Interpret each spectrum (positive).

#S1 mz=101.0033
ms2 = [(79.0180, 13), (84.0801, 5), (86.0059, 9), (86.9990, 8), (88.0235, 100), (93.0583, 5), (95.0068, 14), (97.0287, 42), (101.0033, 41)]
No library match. No formula scored well. It comes off at 4.8 min.

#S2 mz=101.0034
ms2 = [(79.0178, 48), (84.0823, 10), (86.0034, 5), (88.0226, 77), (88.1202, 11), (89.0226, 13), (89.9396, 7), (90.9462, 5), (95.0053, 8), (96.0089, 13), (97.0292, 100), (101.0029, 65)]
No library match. No formula scored well. It comes off at 4.8 min.

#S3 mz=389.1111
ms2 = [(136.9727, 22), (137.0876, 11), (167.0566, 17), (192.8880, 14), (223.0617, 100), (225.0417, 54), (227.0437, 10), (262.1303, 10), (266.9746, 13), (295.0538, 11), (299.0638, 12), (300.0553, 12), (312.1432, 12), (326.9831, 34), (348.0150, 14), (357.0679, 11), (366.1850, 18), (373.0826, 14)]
Ion formula probably C20H16F3N2O3+. It comes off at 5.2 min.
Peak formulas, by exact mass: 167.0566: C8H9NO3+• | 225.0417: C13H7NO3+• | 295.0538: C18H9F2O2+ | 299.0638: C13H10F3N2O3+

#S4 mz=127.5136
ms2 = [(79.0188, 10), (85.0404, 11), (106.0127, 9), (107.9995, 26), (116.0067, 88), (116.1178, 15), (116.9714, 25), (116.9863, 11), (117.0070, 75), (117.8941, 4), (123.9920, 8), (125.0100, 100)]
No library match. No formula scored well. It comes off at 4.9 min.

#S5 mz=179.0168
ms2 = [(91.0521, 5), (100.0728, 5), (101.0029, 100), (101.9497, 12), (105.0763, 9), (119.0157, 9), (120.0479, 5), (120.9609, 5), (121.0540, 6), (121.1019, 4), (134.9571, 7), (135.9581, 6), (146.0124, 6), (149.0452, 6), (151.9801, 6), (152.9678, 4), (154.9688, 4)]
Ion formula probably C4H12NaO2S2+. A better scan would help confirm this. It comes off at 5.5 min.
Peak formulas, by exact mass: 101.0029: C2H6NaOS+

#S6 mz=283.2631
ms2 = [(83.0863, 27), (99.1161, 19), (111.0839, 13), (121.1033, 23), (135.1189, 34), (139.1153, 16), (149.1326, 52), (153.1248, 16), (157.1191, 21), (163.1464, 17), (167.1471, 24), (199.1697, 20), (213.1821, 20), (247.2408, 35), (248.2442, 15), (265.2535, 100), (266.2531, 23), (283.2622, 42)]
The ion is C18H35O2+. It comes off at 5.4 min.

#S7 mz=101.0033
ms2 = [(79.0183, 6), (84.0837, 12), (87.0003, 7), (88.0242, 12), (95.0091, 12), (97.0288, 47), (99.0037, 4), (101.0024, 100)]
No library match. No formula scored well. It comes off at 4.9 min.

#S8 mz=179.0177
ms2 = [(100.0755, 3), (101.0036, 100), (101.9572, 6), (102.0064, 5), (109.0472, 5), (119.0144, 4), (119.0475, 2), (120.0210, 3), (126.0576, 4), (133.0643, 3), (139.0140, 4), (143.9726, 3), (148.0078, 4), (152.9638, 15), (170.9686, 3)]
Ion formula probably C4H12NaO2S2+. A better scan would help confirm this. It comes off at 5.0 min.
Peak formulas, by exact mass: 101.0036: C2H6NaOS+

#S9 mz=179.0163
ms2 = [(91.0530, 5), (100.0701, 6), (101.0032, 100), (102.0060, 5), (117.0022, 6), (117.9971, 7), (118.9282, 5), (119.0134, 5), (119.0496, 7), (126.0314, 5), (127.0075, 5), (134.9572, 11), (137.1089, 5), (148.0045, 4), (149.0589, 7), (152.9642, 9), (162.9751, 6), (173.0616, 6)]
Ion formula probably C4H12NaO2S2+. This ion alone may not settle the call. It comes off at 5.4 min.
Peak formulas, by exact mass: 101.0032: C2H6NaOS+

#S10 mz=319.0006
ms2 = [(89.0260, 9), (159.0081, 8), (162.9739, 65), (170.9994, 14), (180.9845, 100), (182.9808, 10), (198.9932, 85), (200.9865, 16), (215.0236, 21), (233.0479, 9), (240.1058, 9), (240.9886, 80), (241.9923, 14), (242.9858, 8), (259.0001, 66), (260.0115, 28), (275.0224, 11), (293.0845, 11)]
Probably not a sample metabolite as such: iron adduct ion, FeC6H17NO8S+. It comes off at 5.0 min.

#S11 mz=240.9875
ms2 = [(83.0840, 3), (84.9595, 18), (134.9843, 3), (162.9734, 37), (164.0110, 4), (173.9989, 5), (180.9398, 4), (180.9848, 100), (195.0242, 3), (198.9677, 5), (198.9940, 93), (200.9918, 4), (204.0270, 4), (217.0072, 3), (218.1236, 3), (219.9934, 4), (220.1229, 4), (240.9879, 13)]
Likely inorganic or metal-containing ion. It comes off at 5.0 min.

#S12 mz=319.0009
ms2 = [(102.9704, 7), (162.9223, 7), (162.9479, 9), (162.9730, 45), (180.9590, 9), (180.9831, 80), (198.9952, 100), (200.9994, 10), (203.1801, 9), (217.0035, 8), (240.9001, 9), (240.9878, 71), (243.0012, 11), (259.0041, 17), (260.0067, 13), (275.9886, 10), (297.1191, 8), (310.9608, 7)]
Probably not a sample metabolite as such: iron adduct ion, FeC6H17NO8S+. It comes off at 5.0 min.

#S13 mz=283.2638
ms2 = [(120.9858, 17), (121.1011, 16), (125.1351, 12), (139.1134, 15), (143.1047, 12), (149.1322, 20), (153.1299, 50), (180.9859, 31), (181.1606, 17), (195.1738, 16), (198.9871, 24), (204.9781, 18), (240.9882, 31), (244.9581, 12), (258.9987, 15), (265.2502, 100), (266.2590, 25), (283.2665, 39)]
Ion formula probably C18H35O2+. Much of the strong signal is not assigned to this ion. It comes off at 5.4 min.

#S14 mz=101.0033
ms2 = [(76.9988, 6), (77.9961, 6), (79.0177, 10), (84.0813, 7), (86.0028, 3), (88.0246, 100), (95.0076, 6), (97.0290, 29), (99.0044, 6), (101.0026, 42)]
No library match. No formula scored well. It comes off at 4.8 min.

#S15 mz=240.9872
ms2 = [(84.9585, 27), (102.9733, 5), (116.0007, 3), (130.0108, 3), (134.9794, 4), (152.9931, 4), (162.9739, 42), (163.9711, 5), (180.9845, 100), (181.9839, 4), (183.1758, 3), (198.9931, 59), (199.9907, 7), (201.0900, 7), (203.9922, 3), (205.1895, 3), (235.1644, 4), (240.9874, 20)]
Likely inorganic or metal-containing ion. It comes off at 4.9 min.

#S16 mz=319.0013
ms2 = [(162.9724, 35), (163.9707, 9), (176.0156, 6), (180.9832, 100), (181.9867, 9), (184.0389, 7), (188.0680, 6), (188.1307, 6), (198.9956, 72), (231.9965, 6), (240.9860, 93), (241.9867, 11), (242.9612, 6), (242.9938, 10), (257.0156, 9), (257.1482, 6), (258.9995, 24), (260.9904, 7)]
Probably not a sample metabolite as such: iron adduct ion, FeC6H17NO8S+. It comes off at 5.0 min.

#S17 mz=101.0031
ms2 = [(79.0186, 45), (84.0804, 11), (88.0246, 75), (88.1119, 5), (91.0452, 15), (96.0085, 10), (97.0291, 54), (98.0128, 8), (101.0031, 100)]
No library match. No formula scored well. It comes off at 5.3 min.

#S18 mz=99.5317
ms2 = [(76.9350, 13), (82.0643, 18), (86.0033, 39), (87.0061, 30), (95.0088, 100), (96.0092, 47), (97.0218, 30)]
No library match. No formula scored well. It comes off at 4.8 min.

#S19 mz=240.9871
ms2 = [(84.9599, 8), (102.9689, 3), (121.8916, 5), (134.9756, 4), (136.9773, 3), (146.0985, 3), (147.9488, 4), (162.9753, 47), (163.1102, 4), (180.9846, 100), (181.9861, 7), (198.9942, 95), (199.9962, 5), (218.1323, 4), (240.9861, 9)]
Likely inorganic or metal-containing ion. It comes off at 5.0 min.

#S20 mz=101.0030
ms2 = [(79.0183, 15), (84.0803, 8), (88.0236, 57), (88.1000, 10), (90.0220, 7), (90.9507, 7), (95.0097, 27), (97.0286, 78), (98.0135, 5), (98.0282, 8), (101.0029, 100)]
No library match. No formula scored well. It comes off at 5.4 min.

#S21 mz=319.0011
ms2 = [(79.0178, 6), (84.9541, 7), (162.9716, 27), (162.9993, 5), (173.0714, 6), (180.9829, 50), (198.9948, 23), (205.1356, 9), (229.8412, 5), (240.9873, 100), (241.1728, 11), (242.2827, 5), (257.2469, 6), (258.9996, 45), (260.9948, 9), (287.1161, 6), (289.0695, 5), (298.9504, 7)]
Probably not a sample metabolite as such: iron adduct ion, FeC6H17NO8S+. It comes off at 5.0 min.

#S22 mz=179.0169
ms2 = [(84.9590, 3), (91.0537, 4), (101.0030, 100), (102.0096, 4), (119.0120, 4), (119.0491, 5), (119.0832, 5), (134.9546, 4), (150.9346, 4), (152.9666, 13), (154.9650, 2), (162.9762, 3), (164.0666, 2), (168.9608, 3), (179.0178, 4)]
Ion formula probably C4H12NaO2S2+. This ion alone may not settle the call. It comes off at 5.4 min.
Peak formulas, by exact mass: 101.0030: C2H6NaOS+ | 134.9546: CH4NaO2S2+ | 179.0178: C4H12NaO2S2+ precursor

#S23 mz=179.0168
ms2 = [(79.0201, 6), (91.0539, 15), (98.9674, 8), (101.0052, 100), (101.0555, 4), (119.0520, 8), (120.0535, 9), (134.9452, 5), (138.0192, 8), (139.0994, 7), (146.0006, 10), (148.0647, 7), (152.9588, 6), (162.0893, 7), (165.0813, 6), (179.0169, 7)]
Ion formula probably C4H12NaO2S2+. This ion alone may not settle the call. It comes off at 5.3 min.

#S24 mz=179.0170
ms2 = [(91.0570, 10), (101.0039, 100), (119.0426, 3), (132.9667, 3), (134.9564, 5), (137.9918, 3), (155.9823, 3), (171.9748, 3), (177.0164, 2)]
Ion formula probably C4H12NaO2S2+. This ion alone may not settle the call. It comes off at 5.3 min.
Peak formulas, by exact mass: 91.0570: C4H11S+ | 101.0039: C2H6NaOS+

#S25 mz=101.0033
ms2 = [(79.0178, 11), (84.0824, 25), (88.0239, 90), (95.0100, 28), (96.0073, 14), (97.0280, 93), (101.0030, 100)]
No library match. No formula scored well. It comes off at 5.4 min.

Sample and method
MS platform: maXis
Run type: blank
Dataset: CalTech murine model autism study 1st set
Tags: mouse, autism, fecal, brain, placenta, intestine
